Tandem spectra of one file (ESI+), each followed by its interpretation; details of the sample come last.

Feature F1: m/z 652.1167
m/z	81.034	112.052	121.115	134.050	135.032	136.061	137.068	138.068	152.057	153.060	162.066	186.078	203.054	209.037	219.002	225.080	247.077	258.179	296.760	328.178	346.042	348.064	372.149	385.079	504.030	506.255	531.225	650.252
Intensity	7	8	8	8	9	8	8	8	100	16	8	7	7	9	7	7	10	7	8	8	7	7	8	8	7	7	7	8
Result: Likely formula C20H27N7O14P2 ([M+H]+, ion C20H28N7O14P2+). Likely class: Pyrimidine nucleotides. Confidence 0.74. Retention 1.1 min.
Peak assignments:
- m/z 152.057 C5H6N5O+
- m/z 81.034 C5H5O+
Ranked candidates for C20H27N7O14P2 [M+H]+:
- Cc1cn(C2CC(O)C(COP(=O)(O)OC3CC(n4cnc5c(=O)[nH]c(N)nc54)OC3COP(=O)(O)O)O2)c(=O)[nH]c1=O (38%)
- Cc1cn(C2CC(O)C(C(OP(=O)(O)O)C3CC(n4cnc5c(=O)[nH]c(N)nc54)OC3COP(=O)(O)O)O2)c(=O)[nH]c1=O (5%)
- Cc1cn(C2CC(OP(=O)(O)OCC3OC(n4cnc5c(=O)[nH]c(N)nc54)CC3OP(=O)(O)O)C(CO)O2)c(=O)[nH]c1=O (5%)
- Cc1cn(C2CC(OP(=O)(O)OCC3OC(n4cnc5c(=O)[nH]c(N)nc54)CC3O)C(COP(=O)(O)O)O2)c(=O)[nH]c1=O (4%)
- Cc1cn(C2CC(OP(=O)(O)O)C(COP(=O)(O)O)(CC3OC(n4cnc5c(=O)[nH]c(N)nc54)CC3O)O2)c(=O)[nH]c1=O (3%)
- none of these (45%)

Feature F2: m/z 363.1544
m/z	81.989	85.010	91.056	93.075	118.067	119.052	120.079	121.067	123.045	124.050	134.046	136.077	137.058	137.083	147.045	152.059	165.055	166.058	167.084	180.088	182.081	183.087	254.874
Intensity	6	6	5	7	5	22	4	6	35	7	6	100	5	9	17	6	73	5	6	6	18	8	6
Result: Ion formula C18H23N2O6+; adduct and structure open. Confidence 1.00. Retention 0.5 min.
Peak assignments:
- m/z 183.087 C6H15O6+
- m/z 182.081 C9H12NO3+
- m/z 180.088 C6H14NO5+
- m/z 167.084 C13H11+
- m/z 165.055 C9H9O3+
- m/z 147.045 C9H7O2+
- m/z 123.045 C7H7O2+
Ranked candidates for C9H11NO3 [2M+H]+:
- Tyrosine, NC(Cc1ccc(O)cc1)C(=O)O (30%)
- none of these (70%)

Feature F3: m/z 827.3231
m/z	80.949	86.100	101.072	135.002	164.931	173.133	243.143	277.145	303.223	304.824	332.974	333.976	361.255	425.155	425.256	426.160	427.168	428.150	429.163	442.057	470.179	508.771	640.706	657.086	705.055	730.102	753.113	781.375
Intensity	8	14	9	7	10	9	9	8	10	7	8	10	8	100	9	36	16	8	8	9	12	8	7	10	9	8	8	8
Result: Low-mass fragments fit 173.133 C13H17+, 101.072 C4H9N2O+. Retention 5.5 min.

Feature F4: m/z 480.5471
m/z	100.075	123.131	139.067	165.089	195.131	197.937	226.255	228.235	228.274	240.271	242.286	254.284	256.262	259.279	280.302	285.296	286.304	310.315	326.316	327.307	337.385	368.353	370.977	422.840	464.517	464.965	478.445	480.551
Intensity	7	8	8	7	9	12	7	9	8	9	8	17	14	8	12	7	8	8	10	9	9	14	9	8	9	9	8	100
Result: Ion formula probably C33H70N+. A better scan would help confirm this. Retention 10.5 min.

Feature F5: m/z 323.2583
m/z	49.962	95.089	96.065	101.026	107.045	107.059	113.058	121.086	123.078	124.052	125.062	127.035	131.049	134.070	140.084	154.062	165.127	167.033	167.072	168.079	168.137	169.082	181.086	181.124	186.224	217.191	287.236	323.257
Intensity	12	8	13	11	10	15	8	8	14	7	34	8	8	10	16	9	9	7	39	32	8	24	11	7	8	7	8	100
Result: Ion formula probably C20H35O3+. Some main peaks are unassigned, so the spectrum may be mixed. Retention 8.0 min.

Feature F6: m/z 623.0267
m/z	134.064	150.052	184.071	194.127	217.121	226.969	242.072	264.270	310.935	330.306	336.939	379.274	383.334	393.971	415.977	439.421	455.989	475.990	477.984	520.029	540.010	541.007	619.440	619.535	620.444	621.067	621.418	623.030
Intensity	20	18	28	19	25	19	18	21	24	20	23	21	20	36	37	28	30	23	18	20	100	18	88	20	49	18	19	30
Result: Likely inorganic or metal-containing ion. A better scan would help confirm this. Confidence 0.76. Retention 7.8 min.

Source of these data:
Species named by the depositors: Homo sapiens
MS platform: maXis
Preparation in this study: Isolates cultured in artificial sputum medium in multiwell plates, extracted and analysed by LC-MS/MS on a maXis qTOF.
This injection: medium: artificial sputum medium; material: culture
Data set: CF Strains ASM Media
Keywords: Cystic Fibrosis, isolates, pathogen
